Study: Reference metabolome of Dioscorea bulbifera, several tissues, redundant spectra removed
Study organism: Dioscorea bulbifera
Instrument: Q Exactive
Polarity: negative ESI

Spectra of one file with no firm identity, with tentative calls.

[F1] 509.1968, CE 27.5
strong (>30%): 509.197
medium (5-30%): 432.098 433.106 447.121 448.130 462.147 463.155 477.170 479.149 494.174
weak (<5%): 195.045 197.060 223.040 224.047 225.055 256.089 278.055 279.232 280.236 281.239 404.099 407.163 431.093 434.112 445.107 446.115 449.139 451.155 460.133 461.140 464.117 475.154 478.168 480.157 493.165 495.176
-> Tentative composition C32H29O6-.
Peaks: 195.045 = C13H7O2-; 225.055 = C14H9O3-; 256.089 = C19H12O-•; 448.130 = C29H20O5-•; 449.139 = C29H21O5-; 451.155 = C29H23O5-; 461.140 = C30H21O5-; 462.147 = C30H22O5-•; 463.155 = C30H23O5-; 475.154 = C31H23O5-; 477.170 = C31H25O5-; 479.149 = C30H23O6-; 480.157 = C30H24O6-•; 493.165 = C31H25O6-; 494.174 = C31H26O6-•; 509.197 = C32H29O6- precursor

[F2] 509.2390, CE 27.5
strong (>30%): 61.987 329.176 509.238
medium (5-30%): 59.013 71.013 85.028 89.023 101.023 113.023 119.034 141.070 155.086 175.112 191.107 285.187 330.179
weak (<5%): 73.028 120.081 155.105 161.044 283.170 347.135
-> Tentative composition C26H37O10-.

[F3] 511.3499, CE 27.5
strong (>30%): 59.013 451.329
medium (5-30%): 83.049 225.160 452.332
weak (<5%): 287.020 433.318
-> Tentative composition C26H47N4O6-. Class: Lactams.
Peaks: 225.160 = C12H21N2O2-; 433.318 = C24H41N4O3-; 451.329 = C24H43N4O4-

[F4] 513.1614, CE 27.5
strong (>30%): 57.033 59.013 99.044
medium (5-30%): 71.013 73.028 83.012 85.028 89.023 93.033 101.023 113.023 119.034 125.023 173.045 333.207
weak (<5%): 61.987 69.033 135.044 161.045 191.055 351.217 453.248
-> Ranked ion formulas (unconfirmed): C24H25N4O9- (97% of fragment height). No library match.

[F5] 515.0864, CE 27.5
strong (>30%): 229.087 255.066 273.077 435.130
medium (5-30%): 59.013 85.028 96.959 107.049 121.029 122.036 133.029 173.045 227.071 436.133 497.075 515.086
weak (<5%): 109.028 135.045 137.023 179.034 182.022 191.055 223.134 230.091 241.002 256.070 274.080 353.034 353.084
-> Ion C21H23O13S-, likely [M-H]- of C21H24O13S; structure open.
Peaks: 121.029 = C7H5O2-; 122.036 = C7H6O2-•; 133.029 = C8H5O2-; 173.045 = C7H9O5-; 227.071 = C14H11O3-; 229.087 = C14H13O3-; 241.002 = C6H9O8S-; 255.066 = C15H11O4-; 273.077 = C15H13O5-; 353.034 = C15H13O8S-; 435.130 = C21H23O10-; 497.075 = C21H21O12S-; 515.086 = C21H23O13S- precursor

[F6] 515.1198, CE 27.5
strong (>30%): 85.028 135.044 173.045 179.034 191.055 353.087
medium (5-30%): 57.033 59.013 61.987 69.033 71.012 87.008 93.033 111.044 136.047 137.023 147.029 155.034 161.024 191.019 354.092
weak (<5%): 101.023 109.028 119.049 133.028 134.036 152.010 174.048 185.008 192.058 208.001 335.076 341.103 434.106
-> No formula scored well. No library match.

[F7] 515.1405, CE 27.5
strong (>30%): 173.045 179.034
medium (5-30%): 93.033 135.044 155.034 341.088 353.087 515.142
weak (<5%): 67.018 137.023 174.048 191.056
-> [M-H]- of C22H28O14; a weak lead is O=C(C=Cc1ccc(OC2OC(CO)C(O)C(O)C2O)c(O)c1)OC1CC(O)(C(=O)O)CC(O)C1O or something close to it.
Chance of each structure for C22H28O14 [M-H]-: 0.09 O=C(C=Cc1ccc(OC2OC(CO)C(O)C(O)C2O)c(O)c1)OC1CC(O)(C(=O)O)CC(O)C1O; 0.09 4-O-(4-O-glucopyranosylcaffeoyl)quinic acid, O=C(C=Cc1ccc(OC2OC(CO)C(O)C(O)C2O)c(O)c1)OC1C(O)CC(O)(C(=O)O)CC1O; 0.82 other
Peaks: 135.044 = C8H7O2-; 155.034 = C7H7O4-; 173.045 = C7H9O5-; 179.034 = C9H7O4-; 191.056 = C7H11O6-; 341.088 = C15H17O9-; 353.087 = C16H17O9-; 515.142 = C22H27O14- precursor

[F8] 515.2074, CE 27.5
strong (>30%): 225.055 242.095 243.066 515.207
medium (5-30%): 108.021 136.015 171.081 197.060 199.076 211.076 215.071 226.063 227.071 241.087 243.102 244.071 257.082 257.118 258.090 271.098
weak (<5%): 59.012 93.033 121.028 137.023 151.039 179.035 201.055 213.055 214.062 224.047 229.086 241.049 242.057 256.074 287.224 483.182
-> Tentative composition C31H31O7-.
Peaks: 108.021 = C6H4O2-•; 171.081 = C12H11O-; 197.060 = C13H9O2-; 199.076 = C13H11O2-; 201.055 = C12H9O3-; 211.076 = C14H11O2-; 213.055 = C13H9O3-; 215.071 = C13H11O3-; 225.055 = C14H9O3-; 226.063 = C14H10O3-•; 227.071 = C14H11O3-; 229.086 = C14H13O3-; 241.087 = C15H13O3-; 242.095 = C15H14O3-•; 243.066 = C14H11O4-; 243.102 = C15H15O3-; 257.082 = C15H13O4-; 257.118 = C16H17O3-; 258.090 = C15H14O4-•; 271.098 = C16H15O4-; 483.182 = C30H27O6-; 515.207 = C31H31O7- precursor

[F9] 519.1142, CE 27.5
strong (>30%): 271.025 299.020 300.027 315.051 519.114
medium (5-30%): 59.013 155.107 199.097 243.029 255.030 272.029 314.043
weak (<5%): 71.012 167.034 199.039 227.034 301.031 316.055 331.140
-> [M-H]- of C24H24O13; a weak lead is COc1cc(-c2oc3cc(O)cc(O)c3c(=O)c2OC2OC(CO)C(O)C(OC(C)=O)C2O)ccc1O or something close to it.
Peaks: 155.107 = C9H15O2-; 167.034 = C8H7O4-; 199.039 = C12H7O3-; 199.097 = C10H15O4-; 243.029 = C13H7O5-; 300.027 = C15H8O7-•; 314.043 = C16H10O7-•; 315.051 = C16H11O7-; 519.114 = C24H23O13- precursor

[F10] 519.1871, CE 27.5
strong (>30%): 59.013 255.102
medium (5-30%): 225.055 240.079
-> Ion C26H31O11-, likely [M-H]- of C26H32O11; structure open.

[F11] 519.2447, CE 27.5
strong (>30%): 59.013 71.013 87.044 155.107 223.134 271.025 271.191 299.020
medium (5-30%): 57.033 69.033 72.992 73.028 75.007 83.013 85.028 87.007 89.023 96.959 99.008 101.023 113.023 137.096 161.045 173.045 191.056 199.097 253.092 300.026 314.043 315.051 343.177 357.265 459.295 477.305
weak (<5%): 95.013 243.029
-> Ranked ion formulas (unconfirmed): C25H35N4O8- (94% of fragment height). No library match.

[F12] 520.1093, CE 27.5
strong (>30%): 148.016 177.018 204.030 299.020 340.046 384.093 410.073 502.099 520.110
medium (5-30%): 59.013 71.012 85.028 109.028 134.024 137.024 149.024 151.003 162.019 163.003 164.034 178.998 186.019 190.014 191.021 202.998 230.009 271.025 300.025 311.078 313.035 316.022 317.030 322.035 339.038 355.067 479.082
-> Ion C23H22NO13-, likely [M-H]- of C23H23NO13; structure open.
Peaks: 134.024 = C7H4NO2-; 137.024 = C7H5O3-; 149.024 = C8H5O3-; 164.034 = C8H6NO3-; 177.018 = C9H5O4-; 204.030 = C10H6NO4-; 311.078 = C14H15O8-; 313.035 = C16H9O7-; 316.022 = C15H8O8-•; 317.030 = C15H9O8-; 339.038 = C17H9NO7-•; 340.046 = C17H10NO7-; 355.067 = C15H15O10-; 384.093 = C16H18NO10-; 410.073 = C17H16NO11-; 479.082 = C21H19O13-; 502.099 = C23H20NO12-; 520.110 = C23H22NO13- precursor

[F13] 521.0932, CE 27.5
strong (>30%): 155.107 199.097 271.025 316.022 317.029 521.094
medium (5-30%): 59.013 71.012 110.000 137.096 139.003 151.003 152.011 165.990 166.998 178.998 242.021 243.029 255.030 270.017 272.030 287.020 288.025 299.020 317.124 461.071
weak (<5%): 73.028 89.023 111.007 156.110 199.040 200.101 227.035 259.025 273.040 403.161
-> Composition C23H21O14-; not identified further. Class: Flavonoids.
Peaks: 137.096 = C9H13O-; 227.035 = C13H7O4-; 243.029 = C13H7O5-; 259.025 = C13H7O6-; 316.022 = C15H8O8-•; 317.029 = C15H9O8-; 461.071 = C21H17O12-; 521.094 = C23H21O14- precursor

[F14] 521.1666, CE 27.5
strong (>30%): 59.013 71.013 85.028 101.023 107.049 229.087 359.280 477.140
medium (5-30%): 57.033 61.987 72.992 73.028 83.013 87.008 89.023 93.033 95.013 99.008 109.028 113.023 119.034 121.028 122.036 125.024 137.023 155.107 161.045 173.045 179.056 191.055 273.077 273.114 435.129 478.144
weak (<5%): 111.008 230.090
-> Composition C25H29O12-; not identified further.

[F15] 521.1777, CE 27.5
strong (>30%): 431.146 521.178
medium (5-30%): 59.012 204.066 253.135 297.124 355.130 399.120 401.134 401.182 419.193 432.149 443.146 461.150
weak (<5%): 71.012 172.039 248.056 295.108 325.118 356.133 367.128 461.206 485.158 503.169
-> Ranked ion formulas (unconfirmed): C25H33N2O6S2- (81% of fragment height). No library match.

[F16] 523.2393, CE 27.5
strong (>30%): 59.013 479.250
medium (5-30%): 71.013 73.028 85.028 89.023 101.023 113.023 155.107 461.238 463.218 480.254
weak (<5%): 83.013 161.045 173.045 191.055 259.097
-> Losses from the precursor: CO2 to 479.250, C2H4O2 to 463.218. No formula scored well. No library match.
